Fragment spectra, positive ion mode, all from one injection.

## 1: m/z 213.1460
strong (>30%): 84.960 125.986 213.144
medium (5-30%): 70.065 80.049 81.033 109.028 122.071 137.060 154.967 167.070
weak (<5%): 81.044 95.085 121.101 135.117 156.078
No annotation. Retention time: 69 s.

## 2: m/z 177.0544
strong (>30%): 149.023 [C8H5O3+]
medium (5-30%): 96.961 97.969 113.964 114.972 117.934 128.951 135.945 141.959 150.026
weak (<5%): 55.935 72.937 75.026 89.940 107.950 110.023 112.006 118.031 158.961 161.060
Tentatively Monoethyl phthalate, CCOC(=O)c1ccccc1C(=O)O (C10H10O4, [M+H-H2O]+). Retention time: 70 s.
Chance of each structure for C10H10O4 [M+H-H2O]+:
  Monoethyl phthalate, CCOC(=O)c1ccccc1C(=O)O (52%)
  not listed (48%)

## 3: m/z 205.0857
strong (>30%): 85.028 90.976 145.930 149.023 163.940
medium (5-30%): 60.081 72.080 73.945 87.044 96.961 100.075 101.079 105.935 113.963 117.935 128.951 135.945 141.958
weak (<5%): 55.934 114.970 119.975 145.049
Tentative composition C12H13O3+. A better scan would help confirm this. Some main peaks are unassigned, so the spectrum may be mixed. Retention time: 70 s.

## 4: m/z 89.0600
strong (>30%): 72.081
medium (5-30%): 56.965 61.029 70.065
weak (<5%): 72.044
Low-mass fragments fit 61.029 C2H5O2+. Retention time: 71 s.

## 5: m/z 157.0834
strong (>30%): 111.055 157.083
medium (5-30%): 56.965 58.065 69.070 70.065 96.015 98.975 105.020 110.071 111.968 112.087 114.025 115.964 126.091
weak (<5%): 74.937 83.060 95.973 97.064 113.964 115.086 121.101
Tentative composition C6H14NaO3+. A better scan would help confirm this. Some main peaks are unassigned, so the spectrum may be mixed. Retention time: 75 s.

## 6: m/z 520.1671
strong (>30%): 208.060 [C10H10NO4+] 222.075 [C11H12NO4+] 374.106 [C15H20NO10+]
medium (5-30%): 71.049 [C4H7O+] 85.028 [C4H5O2+] 149.045 [C5H9O5+] 164.070 [C9H10NO2+] 176.071 [C10H10NO2+] 210.075 [C10H12NO4+] 263.080 [C13H13NO5+•] 264.086 [C13H14NO5+] 281.051 [C9H13O10+] 299.060 [C9H15O11+] 310.092 [C14H16NO7+] 328.102 [C14H18NO8+] 338.086 [C15H16NO8+] 340.103 [C15H18NO8+] 344.135 [C15H22NO8+] 356.096 [C15H18NO9+]
weak (<5%): 116.051 153.147 173.867
Tentative composition C21H30NO14+. Retention time: 80 s.

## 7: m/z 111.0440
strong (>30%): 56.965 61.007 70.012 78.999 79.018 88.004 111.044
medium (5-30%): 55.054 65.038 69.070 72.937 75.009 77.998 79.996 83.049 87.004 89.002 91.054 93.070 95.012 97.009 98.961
Ion C6H7O2+, likely [M+H]+ of C6H6O2; structure open. Some main peaks are unassigned, so the spectrum may be mixed. Retention time: 80 s.

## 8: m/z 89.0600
strong (>30%): 61.029 [C2H5O2+]
medium (5-30%): 56.965 70.065 72.044 72.081
weak (<5%): 89.059 [precursor]
Tentatively Ethyl acetate, CCOC(C)=O (C4H8O2, [M+H]+). A better scan would help confirm this. Retention time: 83 s.
Chance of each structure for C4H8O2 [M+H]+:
  Ethyl acetate, CCOC(C)=O (68%)
  not listed (32%)

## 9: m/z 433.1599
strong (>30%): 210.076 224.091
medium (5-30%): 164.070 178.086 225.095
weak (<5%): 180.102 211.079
No annotation. Retention time: 84 s.

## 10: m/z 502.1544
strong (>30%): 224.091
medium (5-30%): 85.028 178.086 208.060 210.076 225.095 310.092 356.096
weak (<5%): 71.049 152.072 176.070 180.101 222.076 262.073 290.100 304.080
Neutral losses: C6H10O4 to 356.096. Low-mass fragments fit 85.028 C4H5O2+. Ranked ion formulas (unconfirmed): C25H28NO8S+ (score 0.14, explains 97%). Retention time: 84 s.

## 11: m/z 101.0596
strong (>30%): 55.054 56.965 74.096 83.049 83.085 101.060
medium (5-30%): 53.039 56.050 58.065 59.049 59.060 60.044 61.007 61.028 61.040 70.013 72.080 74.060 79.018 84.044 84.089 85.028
The ion is C5H9O2+. Possibly formed in the source. Retention time: 85 s.

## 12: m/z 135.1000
strong (>30%): 73.065 [C4H9O+]
medium (5-30%): 89.060 [C4H9O2+] 107.049
weak (<5%): 59.049 69.034 74.068 91.054 117.091
Ion C6H15O3+, likely [M+H]+ of C6H14O3; structure open. Likely class: Organooxygen compounds. Retention time: 85 s.
Chance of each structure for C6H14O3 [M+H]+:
  2-(2-Ethoxyethoxy)ethanol, CCOCCOCCO (22%)
  not listed (78%)

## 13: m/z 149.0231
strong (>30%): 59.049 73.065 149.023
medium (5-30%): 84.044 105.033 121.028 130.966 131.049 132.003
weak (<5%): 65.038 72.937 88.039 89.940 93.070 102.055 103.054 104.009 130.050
Tentative composition C8H5O3+. A better scan would help confirm this. Retention time: 86 s.

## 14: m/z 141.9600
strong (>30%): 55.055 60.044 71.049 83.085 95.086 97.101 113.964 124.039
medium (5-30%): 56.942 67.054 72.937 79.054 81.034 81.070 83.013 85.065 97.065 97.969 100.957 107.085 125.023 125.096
Unknown. Retention time: 86 s.

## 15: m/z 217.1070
strong (>30%): 111.044 [C6H7O2+] 155.070 [C8H11O3+] 173.081 [C8H13O4+] 217.107 [precursor]
medium (5-30%): 55.054 [C4H7+] 69.070 [C5H9+] 72.080 83.049 [C5H7O+] 101.060 [C5H9O2+] 111.117 [C8H15+] 129.070 151.062 152.070 156.073 199.095 200.092
weak (<5%): 89.060 [C4H9O2+] 139.039 172.060 172.097 174.084
Tentatively Lactone G (AA-DEG), O=C1CCCCC(=O)OCCOCCO1 (C10H16O5, [M+H]+). Retention time: 87 s.
Chance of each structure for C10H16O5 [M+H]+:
  Lactone G (AA-DEG), O=C1CCCCC(=O)OCCOCCO1 (60%)
  not listed (40%)

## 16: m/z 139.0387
strong (>30%): 65.039 [C5H5+] 93.033 [C6H5O+] 111.044 [C6H7O2+] 139.039 [precursor]
medium (5-30%): 83.049 [C5H7O+] 93.070 95.049 [C6H7O+] 121.029 [C7H5O2+] 121.039
weak (<5%): 56.965 94.037 110.060 112.047 121.101 122.043 125.059
[M+H]+ of C7H6O3; a weak lead is 3,4-Dihydroxybenzaldehyde, O=Cc1ccc(O)c(O)c1 or something close to it. Retention time: 88 s.
Chance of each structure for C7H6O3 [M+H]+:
  3,4-Dihydroxybenzaldehyde, O=Cc1ccc(O)c(O)c1 (30%)
  2,3-Dihydroxybenzaldehyde, O=Cc1cccc(O)c1O (6%)
  2,5-Dihydroxybenzaldehyde, O=Cc1cc(O)ccc1O (4%)
  not listed (60%)

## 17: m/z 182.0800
strong (>30%): 113.964 135.044 [C8H7O2+] 136.076 [C8H10NO+] 139.039 [C7H7O3+]
medium (5-30%): 93.033 [C6H5O+] 97.969 111.044 [C6H7O2+] 119.049 [C8H7O+] 123.044 [C7H7O2+] 136.048 140.042 141.958 147.044 [C9H7O2+] 163.039 165.055 [C9H9O3+] 182.081 [precursor]
weak (<5%): 91.054 [C7H7+] 95.049 [C6H7O+] 107.049 [C7H7O+] 112.047 137.079 164.043
Ion C9H12NO3+, likely [M+H]+ of C9H11NO3; structure open. Retention time: 90 s.
Chance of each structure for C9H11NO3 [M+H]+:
  Tyrosine, NC(Cc1ccc(O)cc1)C(=O)O (25%)
  not listed (75%)

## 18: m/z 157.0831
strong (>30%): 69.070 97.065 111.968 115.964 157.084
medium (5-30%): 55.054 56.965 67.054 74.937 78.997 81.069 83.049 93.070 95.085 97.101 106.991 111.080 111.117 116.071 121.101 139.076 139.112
Tentative composition C6H14NaO3+. A better scan would help confirm this. Some main peaks are unassigned, so the spectrum may be mixed. Retention time: 93 s.

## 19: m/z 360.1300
strong (>30%): 140.070 [C7H10NO2+] 222.076 [C11H12NO4+] 360.128 [precursor]
medium (5-30%): 152.070 [C8H10NO2+] 176.070 [C10H10NO2+] 208.060 [C10H10NO4+] 224.092 [C11H14NO4+] 225.095 264.087 [C13H14NO5+] 300.122 314.123 [C14H20NO7+] 324.107 [C15H18NO7+] 343.128
weak (<5%): 124.076 150.055 [C8H8NO2+] 166.086 [C9H12NO2+] 198.076 210.076 260.092 297.123 306.096 317.149
Ion C15H22NO9+, likely [M+H]+ of C15H21NO9; structure open. A better scan would help confirm this. Retention time: 94 s.

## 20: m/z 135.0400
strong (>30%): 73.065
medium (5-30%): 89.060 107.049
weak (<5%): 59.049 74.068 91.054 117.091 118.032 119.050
Not annotated. Retention time: 94 s.

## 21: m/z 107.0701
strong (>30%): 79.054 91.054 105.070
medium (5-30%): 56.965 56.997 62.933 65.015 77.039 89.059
The ion is C4H11O3+. Some main peaks are unassigned, so the spectrum may be mixed. Retention time: 95 s.

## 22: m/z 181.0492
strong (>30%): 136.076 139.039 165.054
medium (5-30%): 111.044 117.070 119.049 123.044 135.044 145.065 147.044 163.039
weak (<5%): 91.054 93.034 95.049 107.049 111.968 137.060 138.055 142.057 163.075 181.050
The ion is C9H9O4+. Retention time: 97 s.

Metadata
Organisms in the study include: Bacteria, Fungi
Mass spectrometer: Q Exactive Plus
Preparation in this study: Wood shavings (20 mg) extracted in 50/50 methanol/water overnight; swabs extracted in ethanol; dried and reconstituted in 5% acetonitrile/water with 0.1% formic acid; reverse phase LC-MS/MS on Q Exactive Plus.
Method: reverse phase LC-MS/MS, Q Exactive Plus
Material: wood shavings extract
Extract: 50% methanol soak
Data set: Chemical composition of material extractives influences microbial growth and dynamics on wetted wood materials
Keywords: metabolomics, built environment, wood
